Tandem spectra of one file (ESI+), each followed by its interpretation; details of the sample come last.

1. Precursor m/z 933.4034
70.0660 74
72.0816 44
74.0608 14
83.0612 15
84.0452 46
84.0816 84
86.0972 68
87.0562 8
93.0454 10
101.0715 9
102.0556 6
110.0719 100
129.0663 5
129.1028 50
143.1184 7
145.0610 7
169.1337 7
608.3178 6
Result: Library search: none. No formula scored well. Small ions: 145.0610 C5H9N2O3+, 129.0663 C5H9N2O2+, 110.0719 C5H8N3+, 102.0556 C4H8NO2+, 101.0715 C4H9N2O+, 93.0454 C5H5N2+, 87.0562 C3H7N2O+, 86.0972 C5H12N+, 84.0816 C5H10N+, 84.0452 C4H6NO+, 83.0612 C4H7N2+, 74.0608 C3H8NO+, 72.0816 C4H10N+, 70.0660 C4H8N+. RT 372 s.

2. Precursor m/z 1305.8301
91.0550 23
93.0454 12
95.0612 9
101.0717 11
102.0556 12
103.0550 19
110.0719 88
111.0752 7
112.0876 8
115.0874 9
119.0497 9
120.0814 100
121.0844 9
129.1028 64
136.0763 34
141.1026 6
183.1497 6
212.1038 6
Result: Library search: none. No formula scored well. Small ions: 120.0814 C8H10N+, 115.0874 C5H11N2O+, 112.0876 C5H10N3+, 110.0719 C5H8N3+, 103.0550 C8H7+, 102.0556 C4H8NO2+, 101.0717 C4H9N2O+, 95.0612 C5H7N2+, 93.0454 C5H5N2+, 91.0550 C7H7+. RT 362 s.

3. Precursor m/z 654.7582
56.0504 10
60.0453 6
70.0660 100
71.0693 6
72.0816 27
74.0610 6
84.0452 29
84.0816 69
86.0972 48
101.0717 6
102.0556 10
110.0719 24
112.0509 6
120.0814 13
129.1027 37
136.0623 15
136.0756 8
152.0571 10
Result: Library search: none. No formula scored well. Small ions: 120.0814 C8H10N+, 112.0509 C4H6N3O+, 110.0719 C5H8N3+, 102.0556 C4H8NO2+, 101.0717 C4H9N2O+, 86.0972 C5H12N+, 84.0816 C5H10N+, 84.0452 C4H6NO+, 74.0610 C3H8NO+, 72.0816 C4H10N+, 70.0660 C4H8N+, 60.0453 C2H6NO+, 56.0504 C3H6N+. RT 136 s.

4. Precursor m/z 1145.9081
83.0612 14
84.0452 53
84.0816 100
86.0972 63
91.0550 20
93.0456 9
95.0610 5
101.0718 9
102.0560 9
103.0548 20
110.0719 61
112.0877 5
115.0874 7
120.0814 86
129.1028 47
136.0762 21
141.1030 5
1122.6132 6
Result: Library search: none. No formula scored well. Small ions: 141.1030 C7H13N2O+, 120.0814 C8H10N+, 115.0874 C5H11N2O+, 110.0719 C5H8N3+, 103.0548 C8H7+, 102.0560 C4H8NO2+, 101.0718 C4H9N2O+, 93.0456 C5H5N2+, 91.0550 C7H7+, 86.0972 C5H12N+, 84.0816 C5H10N+, 84.0452 C4H6NO+, 83.0612 C4H7N2+. RT 361 s.

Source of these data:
Sample origin: Mus musculus
MS platform: Q Exactive Plus
Preparation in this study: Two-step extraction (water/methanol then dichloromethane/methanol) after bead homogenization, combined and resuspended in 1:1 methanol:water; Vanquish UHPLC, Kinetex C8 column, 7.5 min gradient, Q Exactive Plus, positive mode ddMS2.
Health: influenza
Treatment: influenza A virus infection
Latitude and longitude as deposited: 35.19 N, 97.44 W
Extract: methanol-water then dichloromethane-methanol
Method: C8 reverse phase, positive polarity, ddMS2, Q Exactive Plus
Material: lung tissue
Dataset: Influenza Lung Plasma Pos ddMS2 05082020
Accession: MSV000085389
